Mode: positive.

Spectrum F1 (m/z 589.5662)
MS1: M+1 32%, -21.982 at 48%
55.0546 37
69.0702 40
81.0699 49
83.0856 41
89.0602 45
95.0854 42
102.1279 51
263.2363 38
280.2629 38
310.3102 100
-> Fragments with one fitting formula: 102.1279 C6H16N+, 95.0854 C7H11+, 89.0602 C4H9O2+, 83.0856 C6H11+, 81.0699 C6H9+, 69.0702 C5H9+, 55.0546 C4H7+. Often a marker: 89.0602 (polyethylene glycol unit); isomers are possible. tR 402 s. CE 40.

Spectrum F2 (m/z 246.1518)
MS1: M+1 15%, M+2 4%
55.0549 16 C4H7+
58.9955 25 C2H3S+
67.0549 17 C5H7+
69.0703 21 C5H9+
81.0702 28 C6H9+
87.0266 18 C4H7S+
142.1587 34 C9H20N+
200.1467 17 C11H22NS+
229.1251 52 C12H21O2S+
246.1515 100 C12H24NO2S+ precursor
-> [M+H]+ of C12H23NO2S; best candidate, uncertain: 2-octyl-1,3-thiazolidine-4-carboxylic acid, CCCCCCCCC1NC(C(=O)O)CS1. Class: Carboxylic acids and derivatives. tR 364 s. CE 40.
Possible structures for C12H23NO2S [M+H]+ (probability): 2-octyl-1,3-thiazolidine-4-carboxylic acid, CCCCCCCCC1NC(C(=O)O)CS1: 68% | none of these: 32%

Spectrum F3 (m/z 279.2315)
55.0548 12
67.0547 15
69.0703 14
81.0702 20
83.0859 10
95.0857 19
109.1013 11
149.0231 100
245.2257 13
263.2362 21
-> The ion is C18H31O2+. The spectrum may be mixed. tR 376 s. CE 40.

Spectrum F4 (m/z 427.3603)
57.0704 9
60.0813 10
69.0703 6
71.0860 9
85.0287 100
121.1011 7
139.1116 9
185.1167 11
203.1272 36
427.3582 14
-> Tentative composition C25H48NO4+. What was isolated is the M+1 isotope of that ion. The spectrum may be mixed. tR 378 s. CE 40.

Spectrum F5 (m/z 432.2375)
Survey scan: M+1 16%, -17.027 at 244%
89.0600 11
107.0862 16 C8H11+
119.0856 100 C9H11+
120.0881 7
135.0806 27 C9H11O+
191.1249 12
208.1346 9
209.1358 57
303.0619 11
321.2613 11
-> Tentative composition C24H34NO6+. tR 419 s. CE 40.

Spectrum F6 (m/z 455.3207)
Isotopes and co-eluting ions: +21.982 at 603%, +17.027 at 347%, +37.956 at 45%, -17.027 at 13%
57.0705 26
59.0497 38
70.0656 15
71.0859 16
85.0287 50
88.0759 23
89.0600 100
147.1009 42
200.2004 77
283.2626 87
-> Fragments with one fitting formula: 89.0600 C4H9O2+, 88.0759 C4H10NO+, 85.0287 C4H5O2+, 71.0859 C5H11+, 70.0656 C4H8N+, 59.0497 C3H7O+, 57.0705 C4H9+. Often a marker: 89.0600 (polyethylene glycol unit); isomers are possible. tR 383 s. CE 40.

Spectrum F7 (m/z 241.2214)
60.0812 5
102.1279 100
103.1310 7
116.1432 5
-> Unassigned. tR 417 s. CE 40.

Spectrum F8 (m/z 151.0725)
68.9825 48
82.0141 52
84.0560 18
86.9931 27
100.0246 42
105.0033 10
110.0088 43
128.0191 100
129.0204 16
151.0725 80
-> Fragments with one fitting formula: 84.0560 C3H6N3+. The spectrum may be mixed. tR 372 s. CE 40.

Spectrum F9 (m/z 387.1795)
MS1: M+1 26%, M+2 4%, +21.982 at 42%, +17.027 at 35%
105.0700 100 C8H9+
106.0733 7
-> [M+H]+ of C22H26O6; best candidate, uncertain: Cc1ccc(C2OC3COC(c4ccc(C)cc4)OC3C(C(O)CO)O2)cc1. tR 363 s. CE 40.
Possible structures for C22H26O6 [M+H]+ (probability): Cc1ccc(C2OC3COC(c4ccc(C)cc4)OC3C(C(O)CO)O2)cc1: 59% | none of these: 41%

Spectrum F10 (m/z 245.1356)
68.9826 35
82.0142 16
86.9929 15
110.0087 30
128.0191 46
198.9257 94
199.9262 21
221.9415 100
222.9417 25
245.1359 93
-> Not annotated. The spectrum may be mixed. tR 450 s. CE 40.

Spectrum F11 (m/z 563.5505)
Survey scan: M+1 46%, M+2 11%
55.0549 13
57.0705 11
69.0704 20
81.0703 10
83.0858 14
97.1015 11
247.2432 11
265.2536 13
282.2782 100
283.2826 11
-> The ion is C36H71N2O2+. tR 449 s. CE 40.

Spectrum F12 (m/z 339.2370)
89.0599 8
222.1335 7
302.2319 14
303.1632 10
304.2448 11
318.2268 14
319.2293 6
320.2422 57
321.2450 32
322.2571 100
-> The ion is C16H35O7+. A better scan would help confirm this. Much of the strong signal is not assigned to this ion. The spectrum may be mixed. tR 451 s. CE 40.

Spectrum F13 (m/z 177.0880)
55.0296 7 C2H3N2+
69.0453 34 C3H5N2+
76.9641 7
80.0249 7 C3H2N3+
93.0705 8
95.0853 6
96.0561 16 C4H6N3+
107.0859 7
121.1013 10
177.0884 100 C7H9N6+ precursor
-> C7H9N6+; most likely C7H8N6 as [M+H]+. No structure assigned. tR 449 s. CE 40.

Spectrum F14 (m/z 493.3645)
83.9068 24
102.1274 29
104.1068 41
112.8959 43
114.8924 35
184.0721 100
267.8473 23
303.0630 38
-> Fragments with one fitting formula: 104.1068 C5H14NO+, 102.1274 C6H16N+. Often a marker: 104.1068 (choline); isomers are possible. The spectrum may be mixed. tR 426 s. CE 40.

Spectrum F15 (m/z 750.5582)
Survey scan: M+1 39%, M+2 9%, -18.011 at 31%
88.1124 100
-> Fragments with one fitting formula: 88.1124 C5H14N+. Tentative formulas, best first: C47H77NO4P+ 0.10. tR 443 s. CE 40.

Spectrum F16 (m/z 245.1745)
67.0546 62 C5H7+
81.0703 78 C6H9+
93.0701 66 C7H9+
95.0860 70 C7H11+
121.1012 71 C9H13+
133.1009 68 C10H13+
147.1163 66 C11H15+
161.1318 59 C12H17+
198.9254 71
203.1277 100 C10H19O4+
-> C13H25O4+; most likely C13H24O4 as [M+H]+. No structure assigned. The spectrum may be mixed. tR 449 s. CE 40.

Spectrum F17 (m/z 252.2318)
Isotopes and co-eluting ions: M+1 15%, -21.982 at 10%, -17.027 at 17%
55.0548 34 C4H7+
67.0548 32 C5H7+
69.0703 42 C5H9+
81.0704 48 C6H9+
83.0860 24 C6H11+
95.0858 49 C7H11+
109.1014 25 C8H13+
217.1947 43 C16H25+
235.2055 55 C16H27O+
252.2310 100 C16H30NO+ precursor
-> A weak lead: FA 16:2 amide, C16H29NO, [M+H]+. tR 380 s. CE 40.

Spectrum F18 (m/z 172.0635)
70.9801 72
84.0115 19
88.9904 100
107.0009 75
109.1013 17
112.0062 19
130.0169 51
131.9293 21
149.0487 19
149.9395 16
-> Losses from the precursor: C3H6 to 130.0169. Fragments with one fitting formula: 109.1013 C8H13+. tR 449 s. CE 40.

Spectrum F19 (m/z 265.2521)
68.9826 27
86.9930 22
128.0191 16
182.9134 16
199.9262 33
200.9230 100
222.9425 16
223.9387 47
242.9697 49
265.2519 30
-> The ion is C18H33O+. Another ion of the same compound would help confirm this. Much of the strong signal is not assigned to this ion. The spectrum may be mixed. tR 451 s. CE 40.

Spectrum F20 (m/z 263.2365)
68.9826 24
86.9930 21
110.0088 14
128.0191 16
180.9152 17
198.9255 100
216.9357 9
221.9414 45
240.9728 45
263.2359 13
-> The ion is C18H31O+. Another ion of the same compound would help confirm this. Much of the strong signal is not assigned to this ion. The spectrum may be mixed. tR 452 s. CE 40.

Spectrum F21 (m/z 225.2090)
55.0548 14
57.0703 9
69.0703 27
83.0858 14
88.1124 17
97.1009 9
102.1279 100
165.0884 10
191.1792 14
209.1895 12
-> Fragments with one fitting formula: 102.1279 C6H16N+, 88.1124 C5H14N+. tR 404 s. CE 40.

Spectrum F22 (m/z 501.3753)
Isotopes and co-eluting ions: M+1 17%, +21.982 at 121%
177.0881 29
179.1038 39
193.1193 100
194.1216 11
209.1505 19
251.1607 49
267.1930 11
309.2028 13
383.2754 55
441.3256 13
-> No confident match or formula. tR 389 s. CE 40.

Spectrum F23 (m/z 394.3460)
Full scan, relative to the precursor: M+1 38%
134.0963 41 C9H12N+
135.0993 3
322.2505 3
323.2569 2
394.3465 100 C28H44N+ precursor
-> [M+H]+ of C28H43N, probably DODPA, CC(C)(C)CC(C)(C)c1ccc(Nc2ccc(C(C)(C)CC(C)(C)C)cc2)cc1. Class: Benzene and substituted derivatives. tR 416 s. CE 40.
Possible structures for C28H43N [M+H]+ (probability): DODPA, CC(C)(C)CC(C)(C)c1ccc(Nc2ccc(C(C)(C)CC(C)(C)C)cc2)cc1: 70% | CCCCCC(C)(C)c1ccc(Nc2ccc(C(C)(C)CCCCC)cc2)cc1: 12% | CCC(C)(C)C(C)(C)c1ccc(Nc2ccc(C(C)(C)C(C)(C)CC)cc2)cc1: 4% | none of these: 14%

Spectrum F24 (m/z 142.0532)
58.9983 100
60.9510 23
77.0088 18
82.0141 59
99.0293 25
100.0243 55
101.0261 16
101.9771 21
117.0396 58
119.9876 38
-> Unassigned. The spectrum may be mixed. tR 459 s. CE 40.

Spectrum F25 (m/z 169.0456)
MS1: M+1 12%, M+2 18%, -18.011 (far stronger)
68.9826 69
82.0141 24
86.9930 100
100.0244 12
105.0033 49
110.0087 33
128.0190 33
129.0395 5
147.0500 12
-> Likely magnesium adduct ion: MgC5H9N2O3+. tR 457 s. CE 40.

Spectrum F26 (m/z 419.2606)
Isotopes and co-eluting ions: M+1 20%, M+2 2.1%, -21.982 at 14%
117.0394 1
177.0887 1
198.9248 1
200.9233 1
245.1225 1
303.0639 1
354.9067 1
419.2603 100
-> Tentative composition C19H40NaO8+. Another ion of the same compound would help confirm this. tR 451 s. CE 40.

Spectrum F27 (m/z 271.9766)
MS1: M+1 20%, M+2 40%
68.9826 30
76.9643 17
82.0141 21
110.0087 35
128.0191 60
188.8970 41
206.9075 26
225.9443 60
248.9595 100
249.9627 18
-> Likely inorganic or metal-containing ion. tR 455 s. CE 40.

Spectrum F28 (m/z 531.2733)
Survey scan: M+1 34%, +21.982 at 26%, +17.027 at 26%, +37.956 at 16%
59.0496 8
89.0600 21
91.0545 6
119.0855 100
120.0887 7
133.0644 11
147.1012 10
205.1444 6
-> Fragments with one fitting formula: 119.0855 C9H11+, 91.0545 C7H7+, 89.0600 C4H9O2+, 59.0496 C3H7O+. Often a marker: 89.0600 (polyethylene glycol unit); isomers are possible. tR 382 s. CE 40.

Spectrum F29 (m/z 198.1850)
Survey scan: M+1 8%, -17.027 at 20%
55.0548 46 C4H7+
57.0704 25 C4H9+
69.0703 42 C5H9+
81.0703 20 C6H9+
83.0859 63 C6H11+
97.1014 35 C7H13+
107.0857 18 C8H11+
163.1478 56 C12H19+
181.1582 39 C12H21O+
198.1847 100 C12H24NO+ precursor
-> [M+H]+ of C12H23NO, probably Azacyclotridecan-2-one, O=C1CCCCCCCCCCCN1. tR 393 s. CE 40.
Possible structures for C12H23NO [M+H]+ (probability): Azacyclotridecan-2-one, O=C1CCCCCCCCCCCN1: 73% | none of these: 27%

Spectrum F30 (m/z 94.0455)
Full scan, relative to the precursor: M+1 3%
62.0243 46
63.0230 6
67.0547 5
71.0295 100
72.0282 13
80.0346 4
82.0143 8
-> Unassigned. tR 368 s. CE 40.

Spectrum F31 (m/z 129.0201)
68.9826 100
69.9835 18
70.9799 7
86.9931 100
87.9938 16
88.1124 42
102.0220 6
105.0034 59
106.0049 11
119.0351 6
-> Unknown. The spectrum may be mixed. tR 459 s. CE 40.

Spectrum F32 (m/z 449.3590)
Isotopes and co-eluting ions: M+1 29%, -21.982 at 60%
50.0373 1
337.2359 1 C18H34NaO4+
449.3619 100 C26H50NaO4+ precursor
-> C26H50NaO4+; most likely C26H50O4 as [M+Na]+. No structure assigned. Class: Fatty Acyls. tR 381 s. CE 40.
Possible structures for C26H50O4 [M+Na]+ (probability): bis (2ethylhexyl) sebacate, CCCCC(CC)COC(=O)CCCCCCCCC(=O)OCC(CC)CCCC: 16% | Dioctyl sebacate, CCCCCCCCOC(=O)CCCCCCCCC(=O)OCCCCCCCC: 12% | bis(6-methylheptyl) decanedioate, CC(C)CCCCCOC(=O)CCCCCCCCC(=O)OCCCCCC(C)C: 7% | none of these: 65%

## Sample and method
Organism or sample type: Homo sapiens
MS platform: Thermo Orbitrap Exploris 120
Preparation in this study: 10 uL whole blood extracted with 90 uL cold 5:3:2 methanol:acetonitrile:water, vortexed, centrifuged; positive mode dried and resuspended in 0.1% formic acid. C18 reversed phase LC, Orbitrap full MS 65-975 m/z, 120,000 resolution.
Run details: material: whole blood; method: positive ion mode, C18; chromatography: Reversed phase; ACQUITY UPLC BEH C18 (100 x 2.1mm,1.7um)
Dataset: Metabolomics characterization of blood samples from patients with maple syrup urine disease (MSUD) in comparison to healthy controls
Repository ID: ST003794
